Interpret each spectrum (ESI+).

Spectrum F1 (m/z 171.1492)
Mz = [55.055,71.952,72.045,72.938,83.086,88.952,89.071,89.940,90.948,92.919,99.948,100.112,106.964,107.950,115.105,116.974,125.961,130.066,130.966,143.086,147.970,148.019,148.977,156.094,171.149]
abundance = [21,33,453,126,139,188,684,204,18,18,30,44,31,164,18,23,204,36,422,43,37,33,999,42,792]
Best ion formula, uncertain: C9H19N2O+. Retention 3.2 min.

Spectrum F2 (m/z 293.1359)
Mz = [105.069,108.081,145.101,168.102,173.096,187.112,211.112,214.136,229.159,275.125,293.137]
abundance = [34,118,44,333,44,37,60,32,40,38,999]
Losses from the precursor: H2O to 275.125. Low-mass fragments fit 108.081 C7H10N+, 105.069 C8H9+. Retention 3.2 min.

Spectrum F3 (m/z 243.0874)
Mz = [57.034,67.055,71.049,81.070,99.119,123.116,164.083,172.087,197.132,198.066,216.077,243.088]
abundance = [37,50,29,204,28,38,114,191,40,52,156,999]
The ion is C12H11N4O2+. Likely class: Pteridines and derivatives. Retention 3.2 min.
Fragment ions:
  57.034 = C3H5O+
  67.055 = C5H7+
  71.049 = C4H7O+
  172.087 = C10H10N3+ (loss of C2HNO2)
  198.066 = C11H8N3O+ (loss of CH3NO)
  216.077 = C11H10N3O2+ (loss of HCN)
  243.088 = precursor

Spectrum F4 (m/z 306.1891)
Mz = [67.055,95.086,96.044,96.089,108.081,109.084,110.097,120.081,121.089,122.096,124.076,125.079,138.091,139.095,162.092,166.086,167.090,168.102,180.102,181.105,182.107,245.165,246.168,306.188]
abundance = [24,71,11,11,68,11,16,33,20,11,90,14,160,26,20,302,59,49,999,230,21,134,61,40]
Best ion formula, uncertain: C17H25N2O3+. What was isolated is the M+1 isotope of that ion. Retention 3.2 min.

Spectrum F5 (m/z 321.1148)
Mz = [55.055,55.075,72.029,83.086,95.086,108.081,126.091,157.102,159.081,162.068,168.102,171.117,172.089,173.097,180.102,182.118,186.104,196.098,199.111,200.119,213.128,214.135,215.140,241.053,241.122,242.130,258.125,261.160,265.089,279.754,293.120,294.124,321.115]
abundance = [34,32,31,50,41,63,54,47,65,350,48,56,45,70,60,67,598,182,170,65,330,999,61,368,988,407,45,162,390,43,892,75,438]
Losses from the precursor: CO to 293.120. Low-mass fragments fit 171.117 C13H15+, 108.081 C7H10N+, 83.086 C6H11+. Formula candidates: C17H21O4S+, score 0.33. Retention 3.3 min.

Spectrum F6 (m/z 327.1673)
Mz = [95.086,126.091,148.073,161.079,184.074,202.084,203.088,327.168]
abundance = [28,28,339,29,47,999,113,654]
Best ion formula, uncertain: C17H24N2NaO3+. Retention 3.3 min.
Fragment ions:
  148.073 = C7H11NNaO+
  184.074 = C10H11NNaO+
  202.084 = C10H13NNaO2+
  327.168 = precursor

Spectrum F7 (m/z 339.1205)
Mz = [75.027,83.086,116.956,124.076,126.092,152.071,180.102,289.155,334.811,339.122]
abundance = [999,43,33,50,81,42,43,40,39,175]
The ion is C18H20NaO5+. This ion alone may not settle the call. Much of the strong signal is not assigned to this ion. Retention 3.3 min.

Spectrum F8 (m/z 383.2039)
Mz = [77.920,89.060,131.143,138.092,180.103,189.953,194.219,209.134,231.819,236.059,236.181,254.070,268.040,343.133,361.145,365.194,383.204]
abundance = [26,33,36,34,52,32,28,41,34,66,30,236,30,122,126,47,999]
Best ion formula, uncertain: C18H32NaO7+. This scan alone may not settle the call. Retention 3.3 min.

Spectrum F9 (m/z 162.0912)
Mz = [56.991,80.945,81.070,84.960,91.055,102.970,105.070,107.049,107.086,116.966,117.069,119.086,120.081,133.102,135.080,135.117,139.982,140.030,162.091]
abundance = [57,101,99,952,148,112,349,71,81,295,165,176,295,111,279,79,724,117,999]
The ion is C10H12NO+. Retention 3.3 min.

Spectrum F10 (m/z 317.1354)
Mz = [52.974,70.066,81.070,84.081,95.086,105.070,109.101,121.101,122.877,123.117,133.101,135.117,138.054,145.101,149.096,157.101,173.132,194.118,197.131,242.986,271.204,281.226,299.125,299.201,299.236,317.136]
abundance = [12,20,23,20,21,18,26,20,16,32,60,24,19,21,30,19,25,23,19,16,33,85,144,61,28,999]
Losses from the precursor: H2O to 299.125. Low-mass fragments fit 173.132 C13H17+, 157.101 C12H13+, 149.096 C10H13O+, 145.101 C11H13+, 135.117 C10H15+, 133.101 C10H13+, 123.117 C9H15+, 121.101 C9H13+, 109.101 C8H13+, 105.070 C8H9+, 95.086 C7H11+, 84.081 C5H10N+, 81.070 C6H9+, 70.066 C4H8N+. Retention 3.3 min.

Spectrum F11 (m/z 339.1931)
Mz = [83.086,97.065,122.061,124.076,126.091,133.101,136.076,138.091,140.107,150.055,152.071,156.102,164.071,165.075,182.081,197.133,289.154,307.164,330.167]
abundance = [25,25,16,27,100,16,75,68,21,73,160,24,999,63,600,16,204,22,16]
The ion is C20H28NaO3+. This ion alone may not settle the call. Much of the strong signal is not assigned to this ion. Retention 3.3 min.

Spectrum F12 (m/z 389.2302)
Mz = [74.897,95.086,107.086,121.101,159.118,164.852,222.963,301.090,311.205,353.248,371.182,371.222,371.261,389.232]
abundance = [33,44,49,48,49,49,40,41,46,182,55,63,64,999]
The ion is C21H34NaO5+. This scan alone may not settle the call. Retention 3.3 min.

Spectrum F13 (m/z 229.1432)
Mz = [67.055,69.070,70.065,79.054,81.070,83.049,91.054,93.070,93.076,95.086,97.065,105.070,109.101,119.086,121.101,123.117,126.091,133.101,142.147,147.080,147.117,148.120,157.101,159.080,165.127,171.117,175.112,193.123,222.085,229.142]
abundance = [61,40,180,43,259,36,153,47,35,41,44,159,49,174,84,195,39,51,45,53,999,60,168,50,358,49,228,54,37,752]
Losses from the precursor: 3 H2O to 175.112, CH2O2 + H2O to 165.127. Low-mass fragments fit 165.127 C11H17O+, 123.117 C9H15+, 121.101 C9H13+, 81.070 C6H9+, 70.065 C4H8N+, 67.055 C5H7+. Retention 3.3 min.

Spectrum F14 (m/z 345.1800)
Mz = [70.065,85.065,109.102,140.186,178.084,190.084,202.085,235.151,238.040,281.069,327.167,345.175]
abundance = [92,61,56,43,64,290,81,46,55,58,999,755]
Low-mass fragments fit 109.102 C8H13+, 85.065 C5H9O+, 70.065 C4H8N+. Retention 3.4 min.

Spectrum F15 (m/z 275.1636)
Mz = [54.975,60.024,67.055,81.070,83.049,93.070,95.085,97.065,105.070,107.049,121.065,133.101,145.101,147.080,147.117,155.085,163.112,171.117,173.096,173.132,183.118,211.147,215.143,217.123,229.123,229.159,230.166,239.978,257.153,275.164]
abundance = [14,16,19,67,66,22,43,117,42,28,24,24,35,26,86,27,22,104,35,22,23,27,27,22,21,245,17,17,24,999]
Tentatively CC12CCCC3(OC1=O)C2CC=C1CC(=O)CCC13C or a related isomer (C17H22O3, [M+H]+). Retention 3.4 min.
Candidates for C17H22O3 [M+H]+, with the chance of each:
  CC12CCCC3(OC1=O)C2CC=C1CC(=O)CCC13C, p=15%
  CC1(C(=O)O)CCCC2(C)C3=CC(=O)CCC3=CCC12, p=7%
  CC12CCC(=O)C=C1CCC1C2=CCCC1(C)C(=O)O, p=6%
  CC1C(=O)CCC2(C)C1=CCC1(C(=O)O)CCCC=C21, p=5%
  not listed, p=67%
Fragment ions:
  67.055 = C5H7+
  81.070 = C6H9+
  83.049 = C5H7O+
  93.070 = C7H9+
  95.085 = C7H11+
  97.065 = C6H9O+
  105.070 = C8H9+
  107.049 = C7H7O+
  121.065 = C8H9O+
  133.101 = C10H13+
  145.101 = C11H13+
  147.117 = C11H15+
  155.085 = C12H11+
  163.112 = C11H15O+
  171.117 = C13H15+
  173.096 = C12H13O+
  173.132 = C13H17+
  211.147 = C16H19+ (loss of CH2O2 + H2O)
  215.143 = C15H19O+ (loss of C2H4O2)
  217.123 = C14H17O2+ (loss of C3H6O)
  229.123 = C15H17O2+ (loss of C2H6O)
  229.159 = C16H21O+ (loss of CH2O2)
  257.153 = C17H21O2+ (loss of H2O)
  275.164 = precursor

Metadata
Sample origin: Rattus norvegicus
Mass spectrometer: Q Exactive
Study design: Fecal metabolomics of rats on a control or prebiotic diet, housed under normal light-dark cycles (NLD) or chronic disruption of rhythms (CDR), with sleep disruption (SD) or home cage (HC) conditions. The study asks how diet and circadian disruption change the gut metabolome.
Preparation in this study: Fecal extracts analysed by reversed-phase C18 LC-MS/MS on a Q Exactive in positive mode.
Sample metadata: setting: normal light-dark cycle; treatment: prebiotic diet; material: feces
Dataset: ONR Primary - Rat - fecal
MassIVE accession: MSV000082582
